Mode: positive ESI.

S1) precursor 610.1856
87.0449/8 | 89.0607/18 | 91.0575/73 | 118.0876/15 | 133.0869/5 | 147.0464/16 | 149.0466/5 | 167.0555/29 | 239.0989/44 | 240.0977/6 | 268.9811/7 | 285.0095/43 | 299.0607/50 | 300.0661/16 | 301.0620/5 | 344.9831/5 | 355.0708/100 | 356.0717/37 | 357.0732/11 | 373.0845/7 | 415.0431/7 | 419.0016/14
Reads as siloxane background ion. Confidence 0.95. tR 269 s.

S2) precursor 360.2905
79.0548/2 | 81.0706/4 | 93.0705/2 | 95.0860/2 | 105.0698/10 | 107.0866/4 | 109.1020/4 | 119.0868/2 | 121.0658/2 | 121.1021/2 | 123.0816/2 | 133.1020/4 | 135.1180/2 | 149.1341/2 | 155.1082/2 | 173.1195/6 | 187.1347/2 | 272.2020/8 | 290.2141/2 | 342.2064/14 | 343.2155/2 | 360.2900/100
Small ions: 133.1020 C10H13+, 121.0658 C8H9O+, 109.1020 C8H13+, 105.0698 C8H9+, 95.0860 C7H11+, 93.0705 C7H9+, 81.0706 C6H9+, 79.0548 C6H7+. tR 269 s.

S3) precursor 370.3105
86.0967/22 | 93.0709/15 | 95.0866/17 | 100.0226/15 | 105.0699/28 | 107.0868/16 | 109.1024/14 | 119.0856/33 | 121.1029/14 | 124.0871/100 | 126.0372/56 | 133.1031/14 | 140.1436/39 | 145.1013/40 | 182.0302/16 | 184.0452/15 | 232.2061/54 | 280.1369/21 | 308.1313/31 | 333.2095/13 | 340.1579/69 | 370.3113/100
Small ions: 145.1013 C11H13+, 140.1436 C9H18N+, 119.0856 C9H11+, 105.0699 C8H9+, 93.0709 C7H9+, 86.0967 C5H12N+. tR 270 s.

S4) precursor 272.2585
86.0601/7 "C4H8NO+" | 88.1123/4 "C5H14N+" | 100.0757/14 "C5H10NO+" | 170.1176/8 | 240.1957/8 | 254.2478/100 "C16H32NO+ loss of H2O" | 255.2511/23 | 272.2584/32 "C16H34NO2+ precursor"
Likely formula C16H33NO2 ([M+H]+, ion C16H34NO2+). Confidence 0.79. tR 271 s.
Candidates for C16H33NO2 [M+H]+, with the chance of each: 0.11 CCCCCCCCCCCCN1CCOC(O)C1 (in silico); 0.89 not listed

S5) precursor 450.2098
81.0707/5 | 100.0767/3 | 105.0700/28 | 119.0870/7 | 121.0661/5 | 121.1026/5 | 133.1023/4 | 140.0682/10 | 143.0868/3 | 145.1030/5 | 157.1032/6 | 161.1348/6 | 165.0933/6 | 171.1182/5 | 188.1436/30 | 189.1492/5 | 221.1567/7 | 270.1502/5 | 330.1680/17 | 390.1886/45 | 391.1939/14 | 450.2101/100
Precursor loses C2H4O2 to 390.1886. Small ions: 133.1023 C10H13+, 105.0700 C8H9+, 100.0767 C5H10NO+, 81.0707 C6H9+. tR 271 s.

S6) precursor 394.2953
180.1384/19 "C11H18NO+" | 268.1906/100 "C15H26NO3+" | 269.1939/21 | 394.2953/97 "C23H40NO4+ precursor"
Ion formula probably C23H40NO4+. This scan alone may not settle the call. Confidence 0.79. tR 271 s.

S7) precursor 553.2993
81.0706/1 "C6H9+" | 87.9783/1 | 89.0602/1 "C4H9O2+" | 90.9773/1 | 100.0764/1 | 105.0707/1 "C8H9+" | 121.1026/1 | 168.8486/1 | 259.0813/1 "C11H15O7+" | 391.2496/2 "C23H35O5+" | 391.7775/1 | 553.2986/100 "C27H46NaO10+ precursor"
A weak lead: MGMG 18:3;O, C27H46O10, [M+Na]+. Another ion of the same compound would help confirm this. Confidence 0.50. tR 272 s.

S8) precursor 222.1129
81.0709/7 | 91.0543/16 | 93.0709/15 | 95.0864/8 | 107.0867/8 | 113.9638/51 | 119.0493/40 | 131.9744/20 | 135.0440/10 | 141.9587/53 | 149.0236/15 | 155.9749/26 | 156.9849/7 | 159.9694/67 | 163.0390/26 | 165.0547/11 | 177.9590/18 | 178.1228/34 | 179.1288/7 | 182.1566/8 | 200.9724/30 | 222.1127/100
Composition C12H16NO3+; not identified further. This scan alone may not settle the call. tR 272 s.

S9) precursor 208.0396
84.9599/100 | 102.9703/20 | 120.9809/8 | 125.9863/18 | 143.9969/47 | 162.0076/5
Likely calcium adduct ion: CaC7H10N3O2+. Confidence 0.80. tR 273 s.

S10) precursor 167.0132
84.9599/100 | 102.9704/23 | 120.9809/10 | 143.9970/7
Reads as inorganic or metal-containing ion. Confidence 0.80. tR 273 s.

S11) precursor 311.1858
93.0699/4 "C7H9+" | 95.0492/5 "C6H7O+" | 111.0442/6 "C6H7O2+" | 133.1013/5 "C10H13+" | 153.0548/8 "C8H9O3+" | 181.0498/4 "C9H9O4+" | 191.1067/4 "C12H15O2+" | 209.1175/100 "C12H17O3+" | 210.1208/15 | 237.1123/87 "C13H17O4+ loss of C4H10O" | 237.1464/6 | 238.1155/14 | 255.1226/19 "C13H19O5+ loss of C4H8" | 275.2005/9 | 293.1742/9 "C17H25O4+ loss of H2O" | 293.2103/12 | 311.1849/7 "C17H27O5+ precursor"
Likely formula C17H26O5 ([M+H]+, ion C17H27O5+). Confidence 0.87. tR 274 s.

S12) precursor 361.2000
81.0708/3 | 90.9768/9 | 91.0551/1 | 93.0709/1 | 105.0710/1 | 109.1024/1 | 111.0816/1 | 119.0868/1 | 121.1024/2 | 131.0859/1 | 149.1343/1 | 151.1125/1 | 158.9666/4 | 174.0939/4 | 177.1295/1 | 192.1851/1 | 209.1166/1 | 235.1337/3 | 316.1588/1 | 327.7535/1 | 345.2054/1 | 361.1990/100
Ion formula probably C19H30NaO5+. Another ion of the same compound would help confirm this. tR 275 s.

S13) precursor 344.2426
79.0551/23 "C6H7+" | 81.0701/100 "C6H9+" | 91.0551/18 "C7H7+" | 93.0700/33 "C7H9+" | 95.0169/42 | 95.0493/26 "C6H7O+" | 95.0858/54 "C7H11+" | 97.0659/21 "C6H9O+" | 99.0814/18 "C6H11O+" | 105.0710/21 "C8H9+" | 107.0866/31 "C8H11+" | 109.1013/30 "C8H13+" | 119.0870/22 | 121.1025/24 | 125.0974/17 | 131.0870/15 | 133.1029/17 | 135.1172/28 "C10H15+" | 147.1187/16 | 173.1193/16 "C12H15N+•" | 173.1352/20 | 291.1955/48 "C18H27O3+ loss of 2 H2O + NH3"
Likely formula C18H30O5 ([M+NH4]+, ion C18H34NO5+). This scan alone may not settle the call. Confidence 0.86. tR 275 s.

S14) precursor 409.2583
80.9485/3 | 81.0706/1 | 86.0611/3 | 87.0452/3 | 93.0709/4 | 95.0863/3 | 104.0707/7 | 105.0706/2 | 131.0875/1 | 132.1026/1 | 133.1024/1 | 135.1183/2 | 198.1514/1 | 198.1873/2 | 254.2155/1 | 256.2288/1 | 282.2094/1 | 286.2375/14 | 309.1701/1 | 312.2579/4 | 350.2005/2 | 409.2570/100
Ion formula probably C23H37O6+. tR 275 s.

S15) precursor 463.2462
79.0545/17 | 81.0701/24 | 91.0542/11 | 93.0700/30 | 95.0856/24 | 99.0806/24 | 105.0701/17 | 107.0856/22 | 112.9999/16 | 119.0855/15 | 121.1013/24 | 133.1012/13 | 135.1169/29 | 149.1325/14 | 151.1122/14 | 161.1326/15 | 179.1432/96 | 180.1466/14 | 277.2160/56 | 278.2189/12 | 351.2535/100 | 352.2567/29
Tentative formulas, best first: C22H40O8P+ (91% of fragment height). The first would be C22H39O8P as [M+H]+. Assuming C22H40O8P+: main product ions: 351.2535 C21H35O4+, 277.2160 C18H29O2+, 179.1432 C12H19O+, 161.1326 C12H17+, 151.1122 C10H15O+, 149.1325 C11H17+, 135.1169 C10H15+, 133.1012 C10H13+, 119.0855 C9H11+, 112.9999 CH6O4P+, 107.0856 C8H11+, 105.0701 C8H9+, 99.0806 C6H11O+, 95.0856 C7H11+, 93.0700 C7H9+, 91.0542 C7H7+, 81.0701 C6H9+, 79.0545 C6H7+. tR 276 s.

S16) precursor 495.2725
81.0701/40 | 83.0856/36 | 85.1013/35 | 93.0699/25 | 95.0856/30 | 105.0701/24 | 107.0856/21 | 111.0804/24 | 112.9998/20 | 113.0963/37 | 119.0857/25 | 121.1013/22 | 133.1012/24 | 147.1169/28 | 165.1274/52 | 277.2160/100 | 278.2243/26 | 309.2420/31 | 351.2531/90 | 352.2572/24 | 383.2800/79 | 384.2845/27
Small ions: 147.1169 C11H15+, 133.1012 C10H13+, 119.0857 C9H11+, 107.0856 C8H11+, 105.0701 C8H9+, 95.0856 C7H11+, 93.0699 C7H9+, 85.1013 C6H13+, 83.0856 C6H11+, 81.0701 C6H9+. Tentative formulas, best first: C25H39N2O8+ (96% of fragment height); C28H40NaO6+ (96% of fragment height). tR 277 s.

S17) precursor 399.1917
345.2044/15 | 363.1734/6 | 363.2146/100 "C19H32NaO5+ loss of HCl" | 364.2180/23 | 399.1917/13 "C19H33ClNaO5+ precursor"
Likely formula C19H33ClO5 ([M+Na]+, ion C19H33ClNaO5+). Confidence 0.81. tR 277 s.
Candidates for C19H33ClO5 [M+Na]+, with the chance of each: 0.07 O=C(O)CCCCCCC1C(O)CC(O)C1C(O)=CCCCCCCl; 0.04 O=C(O)CCCCCCC1C(O)CC(O)C1C=CC(O)CCCCCl; 0.89 not listed

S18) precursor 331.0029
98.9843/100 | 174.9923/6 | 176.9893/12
Reads as inorganic or metal-containing ion. This scan alone may not settle the call. Confidence 0.71. tR 278 s.

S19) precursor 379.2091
135.0418/10 "C6H8NaO2+" | 195.1023/5 "C11H15O3+" | 219.0996/100 "C11H16NaO3+" | 220.1031/17 | 331.1875/7 "C18H28NaO4+ loss of CH4O2" | 379.2076/56 "C19H32NaO6+ precursor"
Ion formula probably C19H32NaO6+. Another ion of the same compound would help confirm this. Confidence 0.54. tR 278 s.

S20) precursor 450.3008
88.0402/25 "C3H6NO2+" | 93.0700/30 "C7H9+" | 105.0701/100 "C8H9+" | 107.0857/31 "C8H11+" | 119.0856/44 "C9H11+" | 121.1015/29 | 131.0872/22 | 132.0808/30 "C9H10N+" | 133.1012/28 "C10H13+" | 140.0702/87 "C7H10NO2+" | 143.0873/24 | 145.1013/59 "C11H13+" | 152.0726/19 | 157.1016/38 "C12H13+" | 159.1190/28 | 169.1037/27 | 171.1195/20 | 173.1349/23 | 178.0864/41 "C10H12NO2+" | 390.1902/63 | 391.1957/27 | 420.2606/21
Likely formula C29H39NO3 ([M+H]+, ion C29H40NO3+). Confidence 0.77. tR 279 s.

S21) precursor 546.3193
79.0551/4 "C6H7+" | 81.0708/12 "C6H9+" | 95.0867/10 | 105.0712/9 | 107.0864/4 "C8H11+" | 119.0870/9 | 121.1025/12 | 133.1029/10 | 135.0822/9 | 140.0701/18 "C7H10NO2+" | 147.0462/13 | 147.1183/5 | 159.1185/4 | 175.1510/11 | 179.1437/16 "C12H19O+" | 289.2209/8 | 305.2162/11 | 331.2641/17 "C22H35O2+" | 349.2807/8 | 351.2610/12 | 405.3005/100 "C25H41O4+" | 406.3041/30
Likely formula C27H48NO8P ([M+H]+, ion C27H49NO8P+). Confidence 0.85. tR 279 s.

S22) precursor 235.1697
79.0547/28 "C6H7+" | 81.0700/34 "C6H9+" | 91.0543/28 "C7H7+" | 93.0700/100 "C7H9+" | 95.0856/50 "C7H11+" | 105.0707/13 "C8H9+" | 107.0855/44 "C8H11+" | 109.1014/33 "C8H13+" | 119.0867/7 "C9H11+" | 121.1012/44 | 133.1030/15 | 137.0977/8 | 149.0612/13 | 152.9486/7 | 170.9600/20 | 172.9801/18 | 177.0549/35 | 179.0731/16 | 179.1096/19 | 184.0934/33 | 193.1017/16 | 235.1691/96 "C15H23O2+ precursor"
Likely formula C15H22O2 ([M+H]+, ion C15H23O2+). Confidence 0.84. tR 280 s.

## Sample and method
Source: Zea mays
Acquired on: Q-Exactive
Preparation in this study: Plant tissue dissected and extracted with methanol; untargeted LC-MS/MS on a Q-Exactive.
This injection: treatment: untreated control; extract: methanol; material: corn plant tissue
Title: Corn-Bacillus Interaction V
Keywords: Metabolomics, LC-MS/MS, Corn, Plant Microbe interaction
